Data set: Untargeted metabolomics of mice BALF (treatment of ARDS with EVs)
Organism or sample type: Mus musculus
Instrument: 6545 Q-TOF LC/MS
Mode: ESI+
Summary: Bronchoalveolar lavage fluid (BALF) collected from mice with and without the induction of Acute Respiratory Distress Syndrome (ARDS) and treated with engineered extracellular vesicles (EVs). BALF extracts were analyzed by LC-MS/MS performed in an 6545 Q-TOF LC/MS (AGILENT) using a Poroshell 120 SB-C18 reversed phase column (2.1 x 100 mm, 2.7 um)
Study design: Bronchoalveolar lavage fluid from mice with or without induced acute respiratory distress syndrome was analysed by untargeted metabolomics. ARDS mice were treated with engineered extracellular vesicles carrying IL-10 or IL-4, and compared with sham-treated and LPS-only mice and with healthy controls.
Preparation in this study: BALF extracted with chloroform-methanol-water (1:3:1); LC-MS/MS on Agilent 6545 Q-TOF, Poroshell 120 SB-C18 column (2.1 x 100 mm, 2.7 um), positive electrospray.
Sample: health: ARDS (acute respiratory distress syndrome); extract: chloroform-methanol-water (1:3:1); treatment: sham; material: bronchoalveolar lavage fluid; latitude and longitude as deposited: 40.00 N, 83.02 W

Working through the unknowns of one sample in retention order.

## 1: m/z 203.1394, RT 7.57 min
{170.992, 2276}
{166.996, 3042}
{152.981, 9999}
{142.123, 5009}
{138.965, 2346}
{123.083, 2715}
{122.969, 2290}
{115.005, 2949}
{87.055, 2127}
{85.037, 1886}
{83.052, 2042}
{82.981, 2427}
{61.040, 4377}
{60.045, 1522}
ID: Tentative composition C9H19N2O3+. The call may need more than this one scan. Some main peaks are unassigned, so the spectrum may be mixed.

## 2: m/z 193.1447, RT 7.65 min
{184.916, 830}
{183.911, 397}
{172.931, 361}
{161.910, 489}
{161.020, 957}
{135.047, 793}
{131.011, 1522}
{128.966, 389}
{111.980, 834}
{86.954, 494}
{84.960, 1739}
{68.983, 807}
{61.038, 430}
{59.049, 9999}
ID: Tentative composition C9H21O4+.
Assigned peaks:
- 59.049 C3H7O+ (loss of C6H14O3)

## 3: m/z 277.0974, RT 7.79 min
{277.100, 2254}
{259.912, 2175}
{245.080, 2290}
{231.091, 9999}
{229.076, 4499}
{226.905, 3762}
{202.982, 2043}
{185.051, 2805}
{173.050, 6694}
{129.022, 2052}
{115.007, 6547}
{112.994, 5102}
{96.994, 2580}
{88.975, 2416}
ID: Probably not a sample metabolite as such: calcium adduct ion, CaC10H21O6+. This scan alone may not settle the call.

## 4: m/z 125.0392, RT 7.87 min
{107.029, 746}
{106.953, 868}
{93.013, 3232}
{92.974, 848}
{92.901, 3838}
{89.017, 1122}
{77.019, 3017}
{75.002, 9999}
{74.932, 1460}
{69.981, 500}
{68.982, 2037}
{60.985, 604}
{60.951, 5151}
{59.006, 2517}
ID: Probably not a sample metabolite as such: aluminium adduct ion, AlC2H10O4+.

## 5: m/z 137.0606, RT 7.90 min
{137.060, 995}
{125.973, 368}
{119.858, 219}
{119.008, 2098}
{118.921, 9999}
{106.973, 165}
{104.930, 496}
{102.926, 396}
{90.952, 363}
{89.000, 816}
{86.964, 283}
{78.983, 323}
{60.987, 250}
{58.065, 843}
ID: Tentative composition C8H9O2+. Some main peaks are unassigned, so the spectrum may be mixed.

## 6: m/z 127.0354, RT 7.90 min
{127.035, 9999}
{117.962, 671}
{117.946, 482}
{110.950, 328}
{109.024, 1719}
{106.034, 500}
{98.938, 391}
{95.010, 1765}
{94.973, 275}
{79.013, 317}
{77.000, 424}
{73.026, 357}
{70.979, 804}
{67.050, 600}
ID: Probably not a sample metabolite as such: magnesium adduct ion, MgC3H7N2O2+. This scan alone may not settle the call.

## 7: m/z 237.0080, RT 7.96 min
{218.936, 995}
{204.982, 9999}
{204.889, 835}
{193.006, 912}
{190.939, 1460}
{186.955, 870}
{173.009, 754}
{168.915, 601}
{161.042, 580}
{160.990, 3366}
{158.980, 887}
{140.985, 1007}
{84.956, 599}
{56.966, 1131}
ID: Likely inorganic or metal-containing ion.

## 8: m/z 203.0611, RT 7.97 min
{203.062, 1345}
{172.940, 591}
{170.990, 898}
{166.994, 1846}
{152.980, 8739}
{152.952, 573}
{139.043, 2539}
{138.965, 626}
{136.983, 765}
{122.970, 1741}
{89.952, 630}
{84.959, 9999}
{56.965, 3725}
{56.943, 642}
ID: Mass differences fit CH2O2 + H2O to 139.043.

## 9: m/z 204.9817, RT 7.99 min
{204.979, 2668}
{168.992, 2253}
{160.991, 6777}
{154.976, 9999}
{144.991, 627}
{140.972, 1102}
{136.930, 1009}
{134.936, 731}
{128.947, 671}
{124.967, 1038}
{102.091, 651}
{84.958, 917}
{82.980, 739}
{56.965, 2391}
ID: Likely inorganic or metal-containing ion.

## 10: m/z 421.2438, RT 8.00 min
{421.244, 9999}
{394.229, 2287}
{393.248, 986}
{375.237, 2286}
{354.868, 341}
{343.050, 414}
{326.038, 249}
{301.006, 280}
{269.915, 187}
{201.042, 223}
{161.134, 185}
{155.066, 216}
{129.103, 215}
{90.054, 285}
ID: Mass differences fit CO to 393.248, CH2O2 to 375.237.

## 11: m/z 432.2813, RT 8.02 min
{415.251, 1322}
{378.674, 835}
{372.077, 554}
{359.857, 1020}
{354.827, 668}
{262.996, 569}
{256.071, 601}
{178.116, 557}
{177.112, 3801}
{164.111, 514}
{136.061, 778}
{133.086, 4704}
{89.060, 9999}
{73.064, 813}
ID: Tentative formulas, best first: C22H42NO5S+, score 0.14.

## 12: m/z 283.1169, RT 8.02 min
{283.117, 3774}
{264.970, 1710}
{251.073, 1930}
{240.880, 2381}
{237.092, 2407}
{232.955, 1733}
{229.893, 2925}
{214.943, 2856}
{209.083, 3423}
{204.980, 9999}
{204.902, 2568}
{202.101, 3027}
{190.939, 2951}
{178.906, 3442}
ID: Tentative composition C12H20NaO6+. This scan alone may not settle the call. Some main peaks are unassigned, so the spectrum may be mixed.

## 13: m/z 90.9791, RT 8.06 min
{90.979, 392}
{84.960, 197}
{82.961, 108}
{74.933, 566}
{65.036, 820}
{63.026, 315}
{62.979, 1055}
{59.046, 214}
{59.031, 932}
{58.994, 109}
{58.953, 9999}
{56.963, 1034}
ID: Likely inorganic or metal-containing ion.

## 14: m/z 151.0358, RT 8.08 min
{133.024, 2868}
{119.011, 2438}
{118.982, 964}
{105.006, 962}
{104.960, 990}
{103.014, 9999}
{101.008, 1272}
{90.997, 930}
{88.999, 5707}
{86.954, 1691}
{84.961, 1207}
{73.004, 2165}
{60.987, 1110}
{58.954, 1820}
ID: Tentative formulas, best first: C3H7N2O5+, score 0.42.

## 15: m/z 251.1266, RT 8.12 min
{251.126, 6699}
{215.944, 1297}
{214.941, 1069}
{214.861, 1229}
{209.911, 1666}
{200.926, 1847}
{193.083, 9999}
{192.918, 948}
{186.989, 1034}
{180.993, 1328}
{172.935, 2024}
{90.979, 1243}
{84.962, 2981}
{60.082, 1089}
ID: Tentative composition C12H20NaO4+. This scan alone may not settle the call.
